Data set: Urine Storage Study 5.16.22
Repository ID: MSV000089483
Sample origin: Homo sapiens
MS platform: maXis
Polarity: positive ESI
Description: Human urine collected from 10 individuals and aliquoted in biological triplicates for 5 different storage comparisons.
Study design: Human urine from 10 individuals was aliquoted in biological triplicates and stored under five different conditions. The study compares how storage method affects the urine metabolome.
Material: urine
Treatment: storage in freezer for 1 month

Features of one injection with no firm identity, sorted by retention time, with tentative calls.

{"spectrum": "S1", "rtSec": 235, "precursorMz": 421.1532, "mz_array": [359.1352,358.1348,289.1301,279.1803,278.1744,258.1009,235.0954,208.0930,207.0896,206.0835,205.0715,190.0633,180.0802,151.0756,86.0961], "intensity_array": [4,6,4,8,35,6,13,16,100,23,3,10,29,5,8], "ion": ["","","","","C19H22N2+•","C17H12N3+","C14H11N4+ (*Cc1ccc(-c2ccccc2-c2nn[nH]n2)cc1)","","C14H11N2+","C13H15Cl+•","","C14H8N+","C13H10N+","","C5H12N+"]}
Interpretation: [M+H]+ of C22H21ClN6O, probably Losartan Carboxaldehyde, CCCCc1nc(Cl)c(C=O)n1Cc1ccc(-c2ccccc2-c2nn[nH]n2)cc1. Class: Azoles.
Chance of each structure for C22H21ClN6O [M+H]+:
- Losartan Carboxaldehyde, CCCCc1nc(Cl)c(C=O)n1Cc1ccc(-c2ccccc2-c2nn[nH]n2)cc1 0.81
- something else 0.19

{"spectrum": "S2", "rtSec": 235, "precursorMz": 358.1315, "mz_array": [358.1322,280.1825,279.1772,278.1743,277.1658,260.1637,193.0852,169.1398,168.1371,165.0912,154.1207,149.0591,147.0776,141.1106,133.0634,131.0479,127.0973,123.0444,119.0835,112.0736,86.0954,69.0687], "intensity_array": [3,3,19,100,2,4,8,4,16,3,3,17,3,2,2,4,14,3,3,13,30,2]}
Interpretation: Precursor loses SO3 to 278.1743. Small ions: 168.1371 C10H18NO+, 86.0954 C5H12N+. Possible markers: 86.0954 (leucine or isoleucine immonium).

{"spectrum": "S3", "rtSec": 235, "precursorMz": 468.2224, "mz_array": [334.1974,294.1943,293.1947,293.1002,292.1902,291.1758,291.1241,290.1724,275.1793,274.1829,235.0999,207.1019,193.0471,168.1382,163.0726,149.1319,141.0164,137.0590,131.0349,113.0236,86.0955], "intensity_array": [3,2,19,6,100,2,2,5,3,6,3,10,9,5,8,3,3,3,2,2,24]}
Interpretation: C23H34NO9+; most likely C23H33NO9 as [M+H]+. No structure assigned.

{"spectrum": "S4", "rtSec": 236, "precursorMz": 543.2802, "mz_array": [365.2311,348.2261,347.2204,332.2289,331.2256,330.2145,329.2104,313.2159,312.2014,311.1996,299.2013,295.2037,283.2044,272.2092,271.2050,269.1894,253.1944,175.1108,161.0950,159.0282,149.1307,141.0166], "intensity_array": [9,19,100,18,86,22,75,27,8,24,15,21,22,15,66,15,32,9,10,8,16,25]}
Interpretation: Ion formula probably C27H43O11+. This spectrum alone may not be enough to confirm it.

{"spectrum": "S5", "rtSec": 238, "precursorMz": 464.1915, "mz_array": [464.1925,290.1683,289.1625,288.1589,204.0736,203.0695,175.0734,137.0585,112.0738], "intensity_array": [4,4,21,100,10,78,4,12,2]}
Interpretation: Ion formula C23H30NO9+; adduct and structure open.

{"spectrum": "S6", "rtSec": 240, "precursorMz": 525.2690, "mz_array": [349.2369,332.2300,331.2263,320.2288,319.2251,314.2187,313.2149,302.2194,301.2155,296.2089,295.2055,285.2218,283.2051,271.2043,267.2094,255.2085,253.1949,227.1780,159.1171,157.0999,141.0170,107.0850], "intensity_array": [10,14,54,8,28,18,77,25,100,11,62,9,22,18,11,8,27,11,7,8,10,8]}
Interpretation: Ion formula probably C27H41O10+. This scan alone may not settle the call.

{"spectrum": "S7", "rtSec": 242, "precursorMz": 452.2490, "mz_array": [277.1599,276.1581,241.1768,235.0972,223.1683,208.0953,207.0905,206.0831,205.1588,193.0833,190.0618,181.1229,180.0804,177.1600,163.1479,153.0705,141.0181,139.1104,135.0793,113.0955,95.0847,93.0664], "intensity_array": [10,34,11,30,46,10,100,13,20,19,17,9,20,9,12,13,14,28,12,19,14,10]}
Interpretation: Ion formula C20H38NO10+; adduct and structure open. This scan alone may not settle the call.

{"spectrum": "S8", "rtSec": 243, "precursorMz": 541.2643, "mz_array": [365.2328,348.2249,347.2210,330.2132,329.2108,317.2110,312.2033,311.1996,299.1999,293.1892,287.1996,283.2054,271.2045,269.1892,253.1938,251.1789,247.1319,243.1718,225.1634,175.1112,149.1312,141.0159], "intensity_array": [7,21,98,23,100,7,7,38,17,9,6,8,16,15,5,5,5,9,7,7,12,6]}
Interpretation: Ion formula C27H41O11+; adduct and structure open. This scan alone may not settle the call.

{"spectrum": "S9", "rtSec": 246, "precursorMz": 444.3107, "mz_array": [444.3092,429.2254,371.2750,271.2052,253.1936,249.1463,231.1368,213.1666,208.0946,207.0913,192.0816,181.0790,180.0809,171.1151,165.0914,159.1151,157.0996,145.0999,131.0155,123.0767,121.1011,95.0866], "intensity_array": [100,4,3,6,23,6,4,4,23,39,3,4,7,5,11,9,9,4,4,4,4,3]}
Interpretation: Small ions: 171.1151 C13H15+, 159.1151 C12H15+, 157.0996 C12H13+, 145.0999 C11H13+.

{"spectrum": "S10", "rtSec": 249, "precursorMz": 403.1873, "mz_array": [332.2115,331.2078,318.0544,286.0260,258.0308,225.1847,208.0942,207.0909,206.0862,191.0668,190.0637,181.0841,180.0798,179.0795,178.0799,165.0644,135.1152,133.1019], "intensity_array": [5,32,9,36,7,4,7,100,8,7,11,3,26,3,8,4,5,3], "ion": ["","","","","","","","C14H11N2+","","C7H7N6O+","C14H8N+","","C13H10N+","","","C8H9N2O2+","C10H15+",""]}
Interpretation: Ion formula probably C22H23N6O2+. This scan alone may not settle the call.
Chance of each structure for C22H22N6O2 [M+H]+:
- CCCc1nc(C)c(C(=O)O)n1Cc1ccc(-c2ccccc2-c2nn[nH]n2)cc1 0.10
- something else 0.90

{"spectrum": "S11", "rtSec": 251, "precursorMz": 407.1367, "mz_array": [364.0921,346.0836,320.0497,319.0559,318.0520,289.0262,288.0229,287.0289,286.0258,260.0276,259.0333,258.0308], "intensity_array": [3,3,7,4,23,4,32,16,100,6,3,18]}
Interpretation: Best structure, with high confidence: Amlodipine metabolite M9, CCOC(=O)c1c(COCCN)nc(C)c(C(=O)OC)c1-c1ccccc1Cl (C20H23ClN2O5, [M+H]+). Much of the strong signal is not assigned to this ion.

{"spectrum": "S12", "rtSec": 254, "precursorMz": 476.1920, "mz_array": [476.1953,303.1689,302.1738,301.1614,300.1593,299.1534,239.1597,217.0831,216.0763,215.0694,197.0575,187.0755,169.0632,164.1050,149.0595,141.0700,131.0476,123.0442,114.0659,112.0745,109.1002,85.0265], "intensity_array": [7,14,31,21,75,8,6,8,15,100,17,22,44,5,7,9,8,10,6,38,7,5], "ion": ["","","C18H24NO3+","","","","","C13H13O3+","C13H12O3+•","C13H11O3+","C13H9O2+","","C12H9O+","C10H14NO+","","","C9H7O+","","","C6H10NO+","C8H13+",""]}
Interpretation: Ion formula probably C24H30NO9+.

{"spectrum": "S13", "rtSec": 260, "precursorMz": 461.1457, "mz_array": [461.1473,433.1408,416.0776,404.1225,391.0836,390.0896,389.0859,375.1409,363.0773,362.0862,361.0814,348.0680,347.0723,346.0691,334.0645,333.0727,332.0697,227.0610,207.0906,203.1428], "intensity_array": [18,5,5,13,26,13,36,5,23,27,100,13,9,20,17,11,28,5,26,6], "ion": ["C22H23ClN6NaO2+ precursor","","","","","","C18H15ClN6NaO+","","","","","","","C18H14ClN3NaO+","","","C20H13ClN2O+•","C15H12Cl+","C14H11N2+",""]}
Interpretation: Ion formula probably C22H23ClN6NaO2+.

{"spectrum": "S14", "rtSec": 260, "precursorMz": 403.1427, "mz_array": [307.1110,281.0921,259.0866,258.1046,243.0912,242.0838,241.0742,235.0957,227.1627,208.0933,207.0903,206.0821,192.0796,191.0681,190.0637,181.0770,180.0785,179.0715,178.0769,169.0525,167.0714,153.0672], "intensity_array": [3,3,5,9,3,4,6,7,4,17,100,17,40,4,18,4,20,5,12,9,5,5], "ion": ["","","","","","","C17H9N2+","C14H11N4+","","","C14H11N2+","C14H10N2+•","C14H10N+","","C14H8N+","C11H14Cl+","C13H10N+","","C14H10+•","","",""]}
Interpretation: Ion formula probably C22H20ClN6+.
Chance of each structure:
- CCC=Cc1nc(Cl)c(CO)n1Cc1ccc(-c2ccccc2-c2nn[nH]n2)cc1 as [M+H-H2O]+ 0.16
- C#CCCc1nc(Cl)c(C)n1Cc1ccc(-c2ccccc2-c2nn[nH]n2)cc1 as [M+H]+ (in silico) 0.07
- something else 0.77

{"spectrum": "S15", "rtSec": 266, "precursorMz": 439.1645, "mz_array": [375.1312,339.1610,333.0935,322.1310,235.0956,225.1844,208.0913,207.1737,207.0908,206.0811,197.1906,192.0787,190.0652,189.1626,180.0804,178.0775,169.0495,161.1333,123.1142,119.0830,109.1019,95.0836], "intensity_array": [7,10,5,5,10,21,13,19,100,10,34,13,9,10,15,7,7,5,5,7,8,7], "ion": ["C17H20ClN6O2+","","","","C14H11N4+","","","","C14H11N2+","","","C14H10N+","","C14H21+","","","C9H5N4+","","","","",""]}
Interpretation: [M+H]+ of C22H23ClN6O2; a weak lead is CC(O)CCc1nc(Cl)c(CO)n1Cc1ccc(-c2ccccc2-c2nn[nH]n2)cc1 or something close to it. This scan alone may not settle the call.
Chance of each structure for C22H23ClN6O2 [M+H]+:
- CC(O)CCc1nc(Cl)c(CO)n1Cc1ccc(-c2ccccc2-c2nn[nH]n2)cc1 0.33
- CCCC(O)c1nc(Cl)c(CO)n1Cc1ccc(-c2ccccc2-c2nn[nH]n2)cc1 0.05
- something else 0.62

{"spectrum": "S16", "rtSec": 269, "precursorMz": 356.2431, "mz_array": [356.2421,279.1604,256.1517,232.1167,197.0816,154.1294,153.1263,144.1003,136.1169,135.1163,121.0648,109.0995,107.0835,99.0786,93.0689,85.0288,81.0693,79.0538,67.0531], "intensity_array": [40,5,5,12,7,15,100,25,5,35,11,9,25,5,23,14,5,10,6], "ion": ["C19H34NO5+ precursor","","C13H22NO4+","C10H18NO5+","","","C10H17O+","C7H14NO2+","","C10H15+","","C8H13+","","","C7H9+","","C6H9+","C6H7+","C5H7+"]}
Interpretation: C19H34NO5+; most likely C19H33NO5 as [M+H]+. No structure assigned. Class: Fatty Acyls.

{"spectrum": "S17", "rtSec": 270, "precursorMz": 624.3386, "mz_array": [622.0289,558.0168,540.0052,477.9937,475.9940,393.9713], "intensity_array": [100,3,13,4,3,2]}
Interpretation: Ion formula probably C32H50NO11+. This scan alone may not settle the call. Much of the strong signal is not assigned to this ion.

{"spectrum": "S18", "rtSec": 281, "precursorMz": 251.1268, "mz_array": [210.1162,209.1160,154.0584,153.0521,139.0370,136.0463,135.0435,121.0237,97.0632], "intensity_array": [8,100,10,51,34,3,39,5,3], "ion": ["","C12H17O3+","","","C7H7O3+","","C8H7O2+","",""]}
Interpretation: Ion formula probably C14H19O4+. Another ion of the same compound would help confirm this.

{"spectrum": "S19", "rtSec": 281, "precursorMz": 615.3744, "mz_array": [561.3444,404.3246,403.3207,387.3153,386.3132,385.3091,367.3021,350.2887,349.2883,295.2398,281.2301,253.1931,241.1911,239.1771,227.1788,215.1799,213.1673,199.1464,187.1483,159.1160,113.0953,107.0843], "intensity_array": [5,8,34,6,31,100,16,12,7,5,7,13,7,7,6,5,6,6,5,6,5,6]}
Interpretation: C32H55O11+; most likely C32H54O11 as [M+H]+. No structure assigned.

{"spectrum": "S20", "rtSec": 282, "precursorMz": 453.1434, "mz_array": [252.0948,251.0922,224.0886,223.0855,222.0784,208.0637,207.0648,206.0599,205.0744,203.0569,197.0774,196.0746,195.0891,194.0715,193.0741,178.0634,169.0631,168.0799], "intensity_array": [5,31,16,100,10,5,6,13,18,2,4,29,14,33,3,5,3,11], "ion": ["","C13H16ClN2O+","","C14H11N2O+","C11H13ClN3+","","","","C14H9N2+","","","C13H10NO+","C13H11N2+","C11H13ClN+","","C13H8N+","","C12H10N+"]}
Interpretation: [M+H]+ of C22H21ClN6O3; a weak lead is CCCCc1nc(Cl)c(C(=O)O)n1Cc1ccc(-c2ccc(O)cc2-c2nn[nH]n2)cc1 or something close to it. Class: Benzene and substituted derivatives.
Chance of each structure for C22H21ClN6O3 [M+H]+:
- CCCCc1nc(Cl)c(C(=O)O)n1Cc1ccc(-c2ccccc2-c2nn[nH]n2)c(O)c1 (in silico) 0.09
- CCCCc1nc(Cl)c(C(=O)O)n1Cc1ccc(-c2ccc(O)cc2-c2nn[nH]n2)cc1 0.08
- CCCCc1nc(Cl)c(C(=O)O)n1Cc1ccc(-c2cc(O)ccc2-c2nn[nH]n2)cc1 (in silico) 0.04
- something else 0.79

{"spectrum": "S21", "rtSec": 285, "precursorMz": 484.2904, "mz_array": [431.2444,291.2289,274.2241,273.2205,256.2125,255.2098,215.1781,213.1611,201.1625,199.1465,173.1314,161.1305,159.1142,159.0278,147.1153,145.0995,141.0171,135.1147,133.1000,121.1018,109.0995,95.0838], "intensity_array": [4,7,12,49,25,100,11,3,3,10,10,3,8,5,5,11,18,4,3,3,3,3], "ion": ["","C19H31O2+","","","","C19H27+","C16H23+","","","C15H19+","C13H17+","","","C6H7O5+","C11H15+","C11H13+","C6H5O4+","","","","",""]}
Interpretation: Likely Androsterone glucuronide, CC12CCC3C(CCC4CC(OC5OC(C(=O)O)C(O)C(O)C5O)CCC43C)C1CCC2=O or a close isomer (C25H38O8, [M+NH4]+). Class: Steroids and steroid derivatives.
Chance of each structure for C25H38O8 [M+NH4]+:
- Androsterone glucuronide, CC12CCC3C(CCC4CC(OC5OC(C(=O)O)C(O)C(O)C5O)CCC43C)C1CCC2=O 0.75
- 5alpha-dihydrotestosterone 17-O-(beta-glucuronate), CC12CCC(=O)CC1CCC1C2CCC2(C)C(OC3OC(C(=O)O)C(O)C(O)C3O)CCC12 0.05
- something else 0.20

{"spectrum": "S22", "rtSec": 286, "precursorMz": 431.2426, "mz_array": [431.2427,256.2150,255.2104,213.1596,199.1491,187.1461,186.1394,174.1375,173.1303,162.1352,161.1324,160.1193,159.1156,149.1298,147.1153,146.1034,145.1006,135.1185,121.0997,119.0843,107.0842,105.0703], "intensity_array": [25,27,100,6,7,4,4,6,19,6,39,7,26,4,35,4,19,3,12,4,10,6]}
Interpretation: Ion formula C25H35O6+; adduct and structure open. This scan alone may not settle the call.
